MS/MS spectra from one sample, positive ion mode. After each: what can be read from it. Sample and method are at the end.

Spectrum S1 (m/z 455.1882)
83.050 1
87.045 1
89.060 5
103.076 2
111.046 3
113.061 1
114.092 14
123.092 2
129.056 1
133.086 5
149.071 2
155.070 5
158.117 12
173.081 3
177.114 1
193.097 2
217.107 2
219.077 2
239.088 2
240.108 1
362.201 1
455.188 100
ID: Best ion formula, uncertain: C20H32NaO10+. Retention 3.2 min.

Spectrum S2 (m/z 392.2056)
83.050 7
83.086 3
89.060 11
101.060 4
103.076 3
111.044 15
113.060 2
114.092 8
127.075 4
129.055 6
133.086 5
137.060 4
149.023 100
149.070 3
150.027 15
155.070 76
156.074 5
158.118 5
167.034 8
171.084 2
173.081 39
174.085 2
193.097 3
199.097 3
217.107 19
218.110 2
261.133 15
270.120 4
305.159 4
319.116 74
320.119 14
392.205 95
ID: Best ion formula, uncertain: C20H27N5NaO2+. This ion alone may not settle the call. Retention 3.2 min.
Fragment ions: 392.205 = C20H27N5NaO2+ precursor; 319.116 = C16H16N4NaO2+ (loss of C4H11N); 270.120 = C13H17N3NaO2+; 167.034 = C7H4N4Na+; 158.118 = C8H16NO2+; 127.075 = C7H11O2+; 114.092 = C6H12NO+; 111.044 = C6H7O2+; 83.050 = C5H7O+

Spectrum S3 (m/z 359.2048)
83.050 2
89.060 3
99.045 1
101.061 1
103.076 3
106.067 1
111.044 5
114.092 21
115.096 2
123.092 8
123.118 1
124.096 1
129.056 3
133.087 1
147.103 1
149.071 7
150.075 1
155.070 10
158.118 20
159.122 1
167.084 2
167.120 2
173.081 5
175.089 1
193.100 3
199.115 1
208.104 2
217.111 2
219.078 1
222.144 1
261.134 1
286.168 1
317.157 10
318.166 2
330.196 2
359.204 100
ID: Best ion formula, uncertain: C16H32NaO7+. This scan alone may not settle the call. Retention 3.2 min.

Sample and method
Species: Homo sapiens
Instrument: Q Exactive
Study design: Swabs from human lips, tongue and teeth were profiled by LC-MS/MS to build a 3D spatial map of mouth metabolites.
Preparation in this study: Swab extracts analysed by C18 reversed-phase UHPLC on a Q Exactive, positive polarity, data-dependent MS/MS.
Material: mouth swab
Method: C18 RP-UHPLC, Q Exactive, positive mode
Title: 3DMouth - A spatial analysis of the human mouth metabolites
